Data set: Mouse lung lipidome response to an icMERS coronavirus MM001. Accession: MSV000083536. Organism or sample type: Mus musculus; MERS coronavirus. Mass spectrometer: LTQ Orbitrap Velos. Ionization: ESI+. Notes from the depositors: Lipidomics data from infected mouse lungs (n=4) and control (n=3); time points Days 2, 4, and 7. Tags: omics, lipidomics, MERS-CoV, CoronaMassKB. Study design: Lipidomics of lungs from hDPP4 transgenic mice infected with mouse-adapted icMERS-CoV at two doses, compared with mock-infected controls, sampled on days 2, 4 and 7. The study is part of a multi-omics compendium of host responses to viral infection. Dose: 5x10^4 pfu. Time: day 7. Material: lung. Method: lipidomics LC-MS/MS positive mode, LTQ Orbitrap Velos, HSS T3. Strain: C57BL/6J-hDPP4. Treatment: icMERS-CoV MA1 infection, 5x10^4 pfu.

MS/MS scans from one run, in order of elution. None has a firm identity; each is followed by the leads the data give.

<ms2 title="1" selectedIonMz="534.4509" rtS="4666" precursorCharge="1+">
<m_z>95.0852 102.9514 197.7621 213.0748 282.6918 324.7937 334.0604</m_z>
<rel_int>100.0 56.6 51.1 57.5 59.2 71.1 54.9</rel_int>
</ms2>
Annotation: Tentative composition C33H60NO4+.

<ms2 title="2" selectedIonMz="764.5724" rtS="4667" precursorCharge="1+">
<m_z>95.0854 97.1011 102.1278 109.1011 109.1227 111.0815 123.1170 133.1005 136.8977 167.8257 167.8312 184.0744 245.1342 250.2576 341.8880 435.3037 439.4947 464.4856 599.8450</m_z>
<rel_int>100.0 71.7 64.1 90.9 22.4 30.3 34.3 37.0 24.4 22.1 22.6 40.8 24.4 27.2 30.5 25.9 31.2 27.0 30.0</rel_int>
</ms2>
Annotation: Fragments with one fitting formula: 133.1005 C10H13+, 123.1170 C9H15+, 111.0815 C7H11O+, 109.1011 C8H13+, 102.1278 C6H16N+, 97.1011 C7H13+, 95.0854 C7H11+. No confident formula. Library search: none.

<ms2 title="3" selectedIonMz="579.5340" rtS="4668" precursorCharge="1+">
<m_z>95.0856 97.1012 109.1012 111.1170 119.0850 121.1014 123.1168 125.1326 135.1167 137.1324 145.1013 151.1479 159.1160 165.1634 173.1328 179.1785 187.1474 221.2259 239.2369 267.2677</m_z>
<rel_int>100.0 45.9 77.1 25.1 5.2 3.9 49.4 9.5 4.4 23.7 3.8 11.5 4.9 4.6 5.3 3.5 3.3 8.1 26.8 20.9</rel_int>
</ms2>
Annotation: Formula candidates: C37H71O4+ (score 0.81, explains 100%). If C37H71O4+: fragment formulas: 267.2677 C18H35O+, 239.2369 C16H31O+, 221.2259 C16H29+, 173.1328 C13H17+, 165.1634 C12H21+, 159.1160 C12H15+, 151.1479 C11H19+, 137.1324 C10H17+, 135.1167 C10H15+, 125.1326 C9H17+, 123.1168 C9H15+, 119.0850 C9H11+, 111.1170 C8H15+, 109.1012 C8H13+, 97.1012 C7H13+, 95.0856 C7H11+. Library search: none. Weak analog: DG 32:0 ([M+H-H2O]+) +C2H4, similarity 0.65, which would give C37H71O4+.

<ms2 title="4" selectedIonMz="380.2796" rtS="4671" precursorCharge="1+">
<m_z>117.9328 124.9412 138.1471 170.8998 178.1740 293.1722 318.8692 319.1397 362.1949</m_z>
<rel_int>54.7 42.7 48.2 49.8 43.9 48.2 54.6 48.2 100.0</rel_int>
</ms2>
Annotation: Tentative composition C22H38NO4+.

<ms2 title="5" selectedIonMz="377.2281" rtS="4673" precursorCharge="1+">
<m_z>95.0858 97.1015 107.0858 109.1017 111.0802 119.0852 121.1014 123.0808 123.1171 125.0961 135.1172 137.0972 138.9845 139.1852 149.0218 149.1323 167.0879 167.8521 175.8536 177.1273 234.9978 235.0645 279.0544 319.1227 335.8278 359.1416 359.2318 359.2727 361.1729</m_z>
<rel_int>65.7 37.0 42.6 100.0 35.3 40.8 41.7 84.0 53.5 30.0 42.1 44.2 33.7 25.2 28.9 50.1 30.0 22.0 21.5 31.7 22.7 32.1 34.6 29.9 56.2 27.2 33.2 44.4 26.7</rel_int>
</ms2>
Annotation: Fragments with one fitting formula: 149.1323 C11H17+, 135.1172 C10H15+, 123.1171 C9H15+, 123.0808 C8H11O+, 121.1014 C9H13+, 119.0852 C9H11+, 109.1017 C8H13+, 107.0858 C8H11+, 97.1015 C7H13+, 95.0858 C7H11+. Formula candidates: C17H33N2O7+ (score 0.14, explains 63%). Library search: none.

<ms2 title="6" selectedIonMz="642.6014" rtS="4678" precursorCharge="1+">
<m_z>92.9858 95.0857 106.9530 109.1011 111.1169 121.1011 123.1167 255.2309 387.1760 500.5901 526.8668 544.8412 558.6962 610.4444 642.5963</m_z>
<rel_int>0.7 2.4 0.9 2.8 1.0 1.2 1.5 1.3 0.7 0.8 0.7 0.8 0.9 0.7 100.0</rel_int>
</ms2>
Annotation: Fragments with one fitting formula: 123.1167 C9H15+, 121.1011 C9H13+, 111.1169 C8H15+, 109.1011 C8H13+, 95.0857 C7H11+. Formula candidates: C39H80NO5+ (score 0.48, explains 52%). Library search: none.

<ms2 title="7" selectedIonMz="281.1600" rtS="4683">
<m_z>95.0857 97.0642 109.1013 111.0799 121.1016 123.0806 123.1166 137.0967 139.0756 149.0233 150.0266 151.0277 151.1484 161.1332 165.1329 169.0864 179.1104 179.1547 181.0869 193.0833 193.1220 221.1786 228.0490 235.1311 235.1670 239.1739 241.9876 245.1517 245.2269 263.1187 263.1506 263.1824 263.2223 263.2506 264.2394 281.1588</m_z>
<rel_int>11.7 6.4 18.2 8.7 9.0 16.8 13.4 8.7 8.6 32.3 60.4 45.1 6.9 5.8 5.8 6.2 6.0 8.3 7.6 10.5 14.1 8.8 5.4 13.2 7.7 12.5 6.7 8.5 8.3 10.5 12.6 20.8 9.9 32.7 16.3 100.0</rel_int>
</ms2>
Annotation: Precursor loses H2O to 263.1506. No confident formula. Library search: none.

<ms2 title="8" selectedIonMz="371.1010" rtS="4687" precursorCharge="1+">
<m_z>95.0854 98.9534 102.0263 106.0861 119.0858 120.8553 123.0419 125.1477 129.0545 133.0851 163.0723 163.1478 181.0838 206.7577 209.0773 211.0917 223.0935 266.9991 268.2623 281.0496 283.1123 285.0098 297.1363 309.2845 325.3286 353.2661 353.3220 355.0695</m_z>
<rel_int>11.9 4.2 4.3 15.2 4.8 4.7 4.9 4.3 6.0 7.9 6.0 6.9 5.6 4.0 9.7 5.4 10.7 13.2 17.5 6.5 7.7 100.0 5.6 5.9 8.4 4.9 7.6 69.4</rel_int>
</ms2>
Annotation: Reads as siloxane background ion.

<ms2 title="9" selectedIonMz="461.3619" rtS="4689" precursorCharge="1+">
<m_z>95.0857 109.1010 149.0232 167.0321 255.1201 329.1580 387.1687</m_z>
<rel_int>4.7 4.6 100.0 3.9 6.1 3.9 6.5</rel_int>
<assignment>"C7H11+" "C8H13+" "C8H5O3+" "" "" "" ""</assignment>
</ms2>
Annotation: Likely formula C29H48O4 ([M+H]+, ion C29H49O4+). Class: Benzene and substituted derivatives.
Candidates for C29H48O4 [M+H]+, with the chance of each: 1-O-decyl 2-O-undecyl benzene-1,2-dicarboxylate, CCCCCCCCCCCOC(=O)c1ccccc1C(=O)OCCCCCCCCCC (0.16); 2-henicosoxycarbonylbenzoic acid, CCCCCCCCCCCCCCCCCCCCCOC(=O)c1ccccc1C(=O)O (0.10); 2-O-heptan-2-yl 1-O-tetradecyl benzene-1,2-dicarboxylate, CCCCCCCCCCCCCCOC(=O)c1ccccc1C(=O)OC(C)CCCCC (0.03); something else (0.71)

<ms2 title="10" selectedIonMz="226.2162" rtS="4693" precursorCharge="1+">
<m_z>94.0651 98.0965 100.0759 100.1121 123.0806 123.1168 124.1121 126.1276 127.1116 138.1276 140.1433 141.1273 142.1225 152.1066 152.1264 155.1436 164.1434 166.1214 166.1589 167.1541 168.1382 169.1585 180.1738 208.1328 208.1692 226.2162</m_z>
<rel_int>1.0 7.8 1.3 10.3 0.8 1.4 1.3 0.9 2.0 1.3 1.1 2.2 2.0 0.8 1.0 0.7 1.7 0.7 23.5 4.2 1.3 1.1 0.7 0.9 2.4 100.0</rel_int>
<assignment>"C6H8N+ (C8H20O lost)" "C6H12N+ (C8H16O lost)" "C5H10NO+ (C9H18 lost)" "C6H14N+ (C8H14O lost)" "" "C9H15+ (C5H13NO lost)" "C8H14N+ (C6H14O lost)" "" "C8H15O+ (C6H13N lost)" "C9H16N+ (C5H12O lost)" "C9H18N+ (C5H10O lost)" "C9H17O+ (C5H11N lost)" "C8H16NO+ (C6H12 lost)" "" "" "" "C11H18N+ (C3H10O lost)" "" "C11H20N+ (C3H8O lost)" "" "C10H18NO+ (C4H10 lost)" "" "" "" "" "precursor"</assignment>
</ms2>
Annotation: Likely formula C14H27NO ([M+H]+, ion C14H28NO+).

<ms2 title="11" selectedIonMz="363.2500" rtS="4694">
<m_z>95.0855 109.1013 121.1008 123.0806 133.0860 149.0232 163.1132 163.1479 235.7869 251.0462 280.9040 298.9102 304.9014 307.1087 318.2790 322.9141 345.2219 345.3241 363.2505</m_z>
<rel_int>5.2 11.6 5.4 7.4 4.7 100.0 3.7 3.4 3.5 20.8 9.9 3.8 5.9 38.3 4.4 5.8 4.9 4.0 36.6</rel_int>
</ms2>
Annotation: Fragments with one fitting formula: 121.1008 C9H13+, 109.1013 C8H13+, 95.0855 C7H11+. No confident formula. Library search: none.

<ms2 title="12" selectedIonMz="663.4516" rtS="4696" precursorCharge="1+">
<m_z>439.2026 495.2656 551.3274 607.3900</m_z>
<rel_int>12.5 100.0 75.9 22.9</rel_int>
<assignment>"C26H32O4P+" "C30H40O4P+ (C12H24 lost)" "C34H48O4P+ (C8H16 lost)" "C38H56O4P+ (C4H8 lost)"</assignment>
</ms2>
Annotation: Likely Tris(2,4-di-tert-butylphenyl)phosphate, CC(C)(C)c1ccc(OP(=O)(Oc2ccc(C(C)(C)C)cc2C(C)(C)C)Oc2ccc(C(C)(C)C)cc2C(C)(C)C)c(C(C)(C)C)c1 (C42H63O4P, [M+H]+). Class: Organic phosphoric acids and derivatives.
Candidates for C42H63O4P [M+H]+, with the chance of each: Tris(2,4-di-tert-butylphenyl)phosphate, CC(C)(C)c1ccc(OP(=O)(Oc2ccc(C(C)(C)C)cc2C(C)(C)C)Oc2ccc(C(C)(C)C)cc2C(C)(C)C)c(C(C)(C)C)c1 (0.80); tris(3,5-ditert-butylphenyl) phosphate, CC(C)(C)c1cc(OP(=O)(Oc2cc(C(C)(C)C)cc(C(C)(C)C)c2)Oc2cc(C(C)(C)C)cc(C(C)(C)C)c2)cc(C(C)(C)C)c1 (0.04); something else (0.16)

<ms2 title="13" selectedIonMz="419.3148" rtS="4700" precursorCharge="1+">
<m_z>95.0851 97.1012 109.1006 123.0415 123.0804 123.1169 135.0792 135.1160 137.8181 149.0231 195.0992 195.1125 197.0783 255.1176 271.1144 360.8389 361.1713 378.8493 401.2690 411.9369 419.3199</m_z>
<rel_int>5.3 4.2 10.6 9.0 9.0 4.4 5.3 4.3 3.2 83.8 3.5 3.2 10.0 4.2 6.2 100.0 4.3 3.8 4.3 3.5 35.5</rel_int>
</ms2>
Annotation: Likely formula C26H42O4 ([M+H]+, ion C26H43O4+).

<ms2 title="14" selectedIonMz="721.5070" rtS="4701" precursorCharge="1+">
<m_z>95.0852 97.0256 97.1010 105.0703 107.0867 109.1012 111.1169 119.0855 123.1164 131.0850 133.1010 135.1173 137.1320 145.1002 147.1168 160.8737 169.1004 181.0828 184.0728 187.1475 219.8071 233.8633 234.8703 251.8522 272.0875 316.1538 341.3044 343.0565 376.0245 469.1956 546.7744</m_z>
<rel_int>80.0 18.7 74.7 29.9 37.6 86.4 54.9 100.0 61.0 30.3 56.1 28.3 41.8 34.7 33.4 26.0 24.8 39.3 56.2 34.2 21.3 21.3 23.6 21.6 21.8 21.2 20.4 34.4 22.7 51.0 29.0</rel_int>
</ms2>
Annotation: Fragments with one fitting formula: 147.1168 C11H15+, 137.1320 C10H17+, 135.1173 C10H15+, 133.1010 C10H13+, 131.0850 C10H11+, 123.1164 C9H15+, 119.0855 C9H11+, 111.1169 C8H15+, 109.1012 C8H13+, 105.0703 C8H9+, 97.1010 C7H13+, 95.0852 C7H11+. No confident formula. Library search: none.

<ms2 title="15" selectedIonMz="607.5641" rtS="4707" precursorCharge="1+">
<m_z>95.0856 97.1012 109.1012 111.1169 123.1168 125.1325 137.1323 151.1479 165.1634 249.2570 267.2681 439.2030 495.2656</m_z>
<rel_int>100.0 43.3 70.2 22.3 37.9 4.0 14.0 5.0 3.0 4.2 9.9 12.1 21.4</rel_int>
<assignment>"C7H11+" "C7H13+" "C8H13+" "C8H15+" "C9H15+" "C9H17+" "C10H17+" "C11H19+" "" "C18H33+" "C18H35O+" "" ""</assignment>
</ms2>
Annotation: Composition C39H75O4+; not identified further. Class: Glycerolipids.
